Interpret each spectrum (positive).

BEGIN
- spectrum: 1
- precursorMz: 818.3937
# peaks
- mz 120.0800 abund 6
- mz 169.1330 abund 16 C9H17N2O+
- mz 197.1282 abund 19 C10H17N2O2+
- mz 217.1333 abund 14 C13H17N2O+
- mz 245.1284 abund 19 C14H17N2O2+
- mz 249.1099 abund 18 C14H17O4+
- mz 326.1713 abund 32
- mz 346.1764 abund 13
- mz 396.1769 abund 9
- mz 423.2241 abund 7
- mz 457.2087 abund 6
- mz 475.2191 abund 14
- mz 493.2298 abund 87
- mz 494.2328 abund 23
- mz 570.2925 abund 8
- mz 622.2720 abund 14
- mz 671.3403 abund 8
- mz 818.3939 abund 100 C38H56N7O13+ (precursor)
END
Ion C38H56N7O13+, likely [M+H]+ of C38H55N7O13; structure open. Confidence 0.81. RT 3.2 min.
Candidates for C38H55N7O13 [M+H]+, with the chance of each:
- CC(C)C(NC(=O)C1CCCN1)C(=O)NC(CCC(=O)O)C(=O)N1CCCC1C(=O)NC(Cc1ccccc1)C(=O)NC(C(=O)NC(CCC(=O)O)C(=O)O)C(C)O (in silico), p=0.18
- not listed, p=0.82

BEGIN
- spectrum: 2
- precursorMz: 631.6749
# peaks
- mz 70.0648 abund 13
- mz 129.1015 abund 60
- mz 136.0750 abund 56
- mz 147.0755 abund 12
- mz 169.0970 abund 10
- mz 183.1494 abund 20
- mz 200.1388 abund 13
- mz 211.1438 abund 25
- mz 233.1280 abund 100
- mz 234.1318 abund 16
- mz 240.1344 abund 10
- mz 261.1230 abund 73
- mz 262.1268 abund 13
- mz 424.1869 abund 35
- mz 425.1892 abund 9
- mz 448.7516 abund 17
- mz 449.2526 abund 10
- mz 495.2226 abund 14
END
By mass alone: 70.0648 C4H8N+. RT 3.2 min.

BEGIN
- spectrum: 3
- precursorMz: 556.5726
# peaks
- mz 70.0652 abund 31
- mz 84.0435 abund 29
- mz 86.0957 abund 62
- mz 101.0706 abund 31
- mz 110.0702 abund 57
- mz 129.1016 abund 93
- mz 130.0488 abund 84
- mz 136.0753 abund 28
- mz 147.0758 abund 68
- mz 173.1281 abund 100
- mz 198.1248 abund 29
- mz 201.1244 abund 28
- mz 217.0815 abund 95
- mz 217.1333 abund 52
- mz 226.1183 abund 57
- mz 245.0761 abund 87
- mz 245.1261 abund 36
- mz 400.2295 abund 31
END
By mass alone: 130.0488 C5H8NO3+, 101.0706 C4H9N2O+, 86.0957 C5H12N+, 84.0435 C4H6NO+, 70.0652 C4H8N+. RT 3.2 min.

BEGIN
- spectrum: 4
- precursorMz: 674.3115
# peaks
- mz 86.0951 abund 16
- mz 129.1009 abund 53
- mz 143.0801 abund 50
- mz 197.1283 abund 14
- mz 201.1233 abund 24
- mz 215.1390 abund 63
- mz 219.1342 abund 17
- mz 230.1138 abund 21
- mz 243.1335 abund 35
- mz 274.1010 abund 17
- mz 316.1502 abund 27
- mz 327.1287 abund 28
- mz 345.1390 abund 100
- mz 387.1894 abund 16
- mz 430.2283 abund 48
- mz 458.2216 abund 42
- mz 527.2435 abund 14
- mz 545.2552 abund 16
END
By mass alone: 143.0801 C6H11N2O2+, 86.0951 C5H12N+. RT 3.1 min.

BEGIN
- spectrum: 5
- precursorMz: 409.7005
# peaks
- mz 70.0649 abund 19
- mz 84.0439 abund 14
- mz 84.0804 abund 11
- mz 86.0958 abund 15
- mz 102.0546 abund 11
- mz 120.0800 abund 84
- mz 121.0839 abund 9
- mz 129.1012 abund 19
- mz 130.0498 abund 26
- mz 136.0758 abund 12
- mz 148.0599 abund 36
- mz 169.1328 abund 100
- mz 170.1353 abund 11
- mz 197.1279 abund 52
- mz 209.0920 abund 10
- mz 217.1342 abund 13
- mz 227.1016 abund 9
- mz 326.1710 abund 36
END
By mass alone: 136.0758 C8H10NO+, 130.0498 C5H8NO3+, 102.0546 C4H8NO2+, 86.0958 C5H12N+, 84.0804 C5H10N+, 84.0439 C4H6NO+, 70.0649 C4H8N+. RT 3.2 min.

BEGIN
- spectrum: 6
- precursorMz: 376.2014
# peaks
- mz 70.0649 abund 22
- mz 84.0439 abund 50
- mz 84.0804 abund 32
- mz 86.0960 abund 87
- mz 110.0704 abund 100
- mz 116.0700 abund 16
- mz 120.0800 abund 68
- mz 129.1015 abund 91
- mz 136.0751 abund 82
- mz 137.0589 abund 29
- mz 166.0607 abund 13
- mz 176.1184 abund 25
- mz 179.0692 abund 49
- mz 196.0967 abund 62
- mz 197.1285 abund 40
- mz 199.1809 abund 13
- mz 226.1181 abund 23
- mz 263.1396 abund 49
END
By mass alone: 116.0700 C5H10NO2+, 86.0960 C5H12N+, 84.0804 C5H10N+, 84.0439 C4H6NO+, 70.0649 C4H8N+. RT 3.1 min.

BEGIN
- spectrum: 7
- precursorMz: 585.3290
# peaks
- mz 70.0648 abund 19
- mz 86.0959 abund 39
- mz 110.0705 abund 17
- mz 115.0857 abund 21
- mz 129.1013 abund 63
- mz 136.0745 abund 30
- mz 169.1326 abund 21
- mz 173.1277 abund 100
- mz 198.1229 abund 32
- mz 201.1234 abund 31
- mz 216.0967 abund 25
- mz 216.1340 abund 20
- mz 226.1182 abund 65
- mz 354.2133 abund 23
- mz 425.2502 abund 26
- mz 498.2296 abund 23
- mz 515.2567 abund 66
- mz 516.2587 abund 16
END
By mass alone: 115.0857 C5H11N2O+, 86.0959 C5H12N+, 70.0648 C4H8N+. RT 3.1 min.

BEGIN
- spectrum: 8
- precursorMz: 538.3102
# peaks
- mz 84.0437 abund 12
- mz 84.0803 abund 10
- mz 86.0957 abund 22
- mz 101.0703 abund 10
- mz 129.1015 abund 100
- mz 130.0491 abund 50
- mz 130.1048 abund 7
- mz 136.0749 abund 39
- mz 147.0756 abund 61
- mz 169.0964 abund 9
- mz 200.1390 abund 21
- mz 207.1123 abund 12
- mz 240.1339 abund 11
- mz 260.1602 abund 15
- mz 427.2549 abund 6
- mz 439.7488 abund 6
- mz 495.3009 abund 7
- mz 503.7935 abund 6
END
By mass alone: 130.0491 C5H8NO3+, 101.0703 C4H9N2O+, 86.0957 C5H12N+, 84.0803 C5H10N+, 84.0437 C4H6NO+. RT 3.1 min.

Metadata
Source: Mus musculus
Mass spectrometer: impact
Study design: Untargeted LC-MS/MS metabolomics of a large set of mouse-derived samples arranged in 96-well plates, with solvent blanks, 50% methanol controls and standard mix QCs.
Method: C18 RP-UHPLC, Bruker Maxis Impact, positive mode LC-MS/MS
